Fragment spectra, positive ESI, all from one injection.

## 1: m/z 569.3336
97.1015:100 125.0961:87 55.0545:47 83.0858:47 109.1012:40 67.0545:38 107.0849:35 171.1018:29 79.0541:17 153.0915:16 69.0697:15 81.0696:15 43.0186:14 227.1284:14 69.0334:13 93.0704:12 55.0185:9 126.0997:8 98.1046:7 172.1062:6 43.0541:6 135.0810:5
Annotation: By mass alone: 109.1012 C8H13+, 97.1015 C7H13+, 83.0858 C6H11+, 67.0545 C5H7+, 55.0545 C4H7+. Candidate ion formulas, none certain: C30H49O10+ (92% of fragment height). RT = 436 s

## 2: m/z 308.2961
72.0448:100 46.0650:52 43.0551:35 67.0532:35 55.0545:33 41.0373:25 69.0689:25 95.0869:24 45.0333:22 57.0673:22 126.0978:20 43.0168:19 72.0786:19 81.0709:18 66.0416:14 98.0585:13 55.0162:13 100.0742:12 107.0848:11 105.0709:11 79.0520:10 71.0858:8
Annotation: A weak lead: FA 18:2 amide of dimethylamine, C20H37NO, [M+H]+. Estimated probability 0.58. RT = 467 s

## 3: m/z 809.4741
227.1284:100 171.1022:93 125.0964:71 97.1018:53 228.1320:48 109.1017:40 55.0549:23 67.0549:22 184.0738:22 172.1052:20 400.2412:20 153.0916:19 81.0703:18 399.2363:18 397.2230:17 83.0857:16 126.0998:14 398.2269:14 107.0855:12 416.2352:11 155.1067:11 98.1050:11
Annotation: By mass alone: 109.1017 C8H13+, 97.1018 C7H13+, 81.0703 C6H9+, 67.0549 C5H7+, 55.0549 C4H7+. RT = 434 s

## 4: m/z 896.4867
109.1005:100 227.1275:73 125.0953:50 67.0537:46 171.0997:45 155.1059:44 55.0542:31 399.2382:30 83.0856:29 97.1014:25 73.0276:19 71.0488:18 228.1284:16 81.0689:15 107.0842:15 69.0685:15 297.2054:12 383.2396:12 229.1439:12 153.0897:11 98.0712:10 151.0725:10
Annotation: By mass alone: 97.1014 C7H13+, 83.0856 C6H11+, 73.0276 C3H5O2+, 67.0537 C5H7+, 55.0542 C4H7+. RT = 448 s

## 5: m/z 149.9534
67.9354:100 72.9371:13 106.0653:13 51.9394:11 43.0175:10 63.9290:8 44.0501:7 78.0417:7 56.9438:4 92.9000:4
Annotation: Likely inorganic or metal-containing ion. Estimated probability 0.65. RT = 575 s

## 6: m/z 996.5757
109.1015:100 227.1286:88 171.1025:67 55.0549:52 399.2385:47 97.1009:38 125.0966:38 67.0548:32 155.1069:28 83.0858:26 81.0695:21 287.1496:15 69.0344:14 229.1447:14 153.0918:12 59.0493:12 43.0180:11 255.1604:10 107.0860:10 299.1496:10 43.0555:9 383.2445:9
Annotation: By mass alone: 171.1025 C9H15O3+, 125.0966 C8H13O+, 109.1015 C8H13+, 97.1009 C7H13+, 55.0549 C4H7+. RT = 503 s

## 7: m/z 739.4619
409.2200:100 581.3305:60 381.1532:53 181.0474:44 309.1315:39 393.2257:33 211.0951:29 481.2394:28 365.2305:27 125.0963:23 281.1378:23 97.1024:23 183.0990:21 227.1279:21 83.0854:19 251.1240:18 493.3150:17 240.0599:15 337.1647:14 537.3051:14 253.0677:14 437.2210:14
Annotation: By mass alone: 83.0854 C6H11+. RT = 474 s

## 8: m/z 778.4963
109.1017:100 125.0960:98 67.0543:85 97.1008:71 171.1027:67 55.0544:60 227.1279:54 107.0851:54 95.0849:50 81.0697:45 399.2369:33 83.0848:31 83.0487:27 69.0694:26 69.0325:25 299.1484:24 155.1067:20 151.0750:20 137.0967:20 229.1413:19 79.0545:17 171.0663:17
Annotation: By mass alone: 171.1027 C9H15O3+, 109.1017 C8H13+, 97.1008 C7H13+, 67.0543 C5H7+, 55.0544 C4H7+. RT = 468 s

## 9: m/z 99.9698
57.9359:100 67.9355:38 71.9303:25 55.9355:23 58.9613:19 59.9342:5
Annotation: Likely inorganic or metal-containing ion. Estimated probability 0.65. RT = 576 s

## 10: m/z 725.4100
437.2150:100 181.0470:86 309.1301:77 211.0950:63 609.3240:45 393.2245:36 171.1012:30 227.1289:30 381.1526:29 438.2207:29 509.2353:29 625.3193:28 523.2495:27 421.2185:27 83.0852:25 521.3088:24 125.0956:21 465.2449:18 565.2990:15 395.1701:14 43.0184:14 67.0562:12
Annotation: By mass alone: 83.0852 C6H11+, 43.0184 C2H3O+. RT = 435 s

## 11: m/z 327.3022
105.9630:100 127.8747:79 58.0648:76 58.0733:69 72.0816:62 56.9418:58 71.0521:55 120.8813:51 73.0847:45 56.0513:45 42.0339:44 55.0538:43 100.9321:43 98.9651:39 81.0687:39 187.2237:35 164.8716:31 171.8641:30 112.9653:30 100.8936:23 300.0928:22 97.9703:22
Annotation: Tentative composition C19H39N2O2+. A better scan would help confirm this. Much of the strong signal is not assigned to this ion. RT = 573 s

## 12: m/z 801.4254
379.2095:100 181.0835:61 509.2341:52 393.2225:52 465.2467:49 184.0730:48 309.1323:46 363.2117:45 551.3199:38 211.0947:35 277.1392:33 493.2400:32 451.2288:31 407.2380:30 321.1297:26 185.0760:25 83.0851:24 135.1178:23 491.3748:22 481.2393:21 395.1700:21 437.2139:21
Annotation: By mass alone: 135.1178 C10H15+, 83.0851 C6H11+. RT = 444 s

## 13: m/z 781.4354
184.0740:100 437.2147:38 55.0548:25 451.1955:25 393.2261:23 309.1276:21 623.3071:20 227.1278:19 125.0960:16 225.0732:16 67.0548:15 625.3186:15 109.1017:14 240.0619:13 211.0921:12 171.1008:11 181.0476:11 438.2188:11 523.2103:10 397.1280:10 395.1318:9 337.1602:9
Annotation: By mass alone: 109.1017 C8H13+, 67.0548 C5H7+, 55.0548 C4H7+. RT = 453 s

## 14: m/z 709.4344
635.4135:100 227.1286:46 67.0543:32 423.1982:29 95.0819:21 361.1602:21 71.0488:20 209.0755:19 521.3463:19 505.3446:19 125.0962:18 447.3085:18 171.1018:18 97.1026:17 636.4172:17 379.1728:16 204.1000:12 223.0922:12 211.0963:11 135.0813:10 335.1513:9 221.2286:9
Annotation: By mass alone: 135.0813 C9H11O+, 67.0543 C5H7+. RT = 496 s

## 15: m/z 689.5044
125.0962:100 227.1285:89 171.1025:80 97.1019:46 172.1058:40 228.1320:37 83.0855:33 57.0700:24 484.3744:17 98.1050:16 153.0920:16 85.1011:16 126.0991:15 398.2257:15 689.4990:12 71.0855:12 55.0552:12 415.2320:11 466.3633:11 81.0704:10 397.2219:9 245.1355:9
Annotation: Tentative composition C37H70NO10+. RT = 498 s

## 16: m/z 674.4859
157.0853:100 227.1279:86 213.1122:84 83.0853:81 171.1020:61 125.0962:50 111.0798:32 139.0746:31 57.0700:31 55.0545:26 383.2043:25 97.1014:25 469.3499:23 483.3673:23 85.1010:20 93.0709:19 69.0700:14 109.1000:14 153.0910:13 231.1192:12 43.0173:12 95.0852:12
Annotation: Tentative composition C36H68NO10+. RT = 489 s

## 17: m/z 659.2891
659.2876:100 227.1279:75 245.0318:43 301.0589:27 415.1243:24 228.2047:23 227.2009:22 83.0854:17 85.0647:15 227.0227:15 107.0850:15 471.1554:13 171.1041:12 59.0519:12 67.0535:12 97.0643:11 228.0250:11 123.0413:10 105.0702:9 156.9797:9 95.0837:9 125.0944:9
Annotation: Tentatively CC(C)(C)c1ccc(OP2(=O)OCC3(CO2)COP(=O)(Oc2ccc(C(C)(C)C)cc2C(C)(C)C)OC3)c(C(C)(C)C)c1 (C33H50O8P2, [M+Na]+). Another ion of the same compound would help confirm this. Estimated probability 0.54. RT = 456 s

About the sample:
Method: positive ESI, C18, iterative data-dependent MS/MS, collision energy 40 eV
Run type: pooled QC
Study: Apple Fruit Methanolic Extraction of Metabolites - Data Dependent LC-MSMS
Keywords: apple, methanol, fruit, food, metabolomics
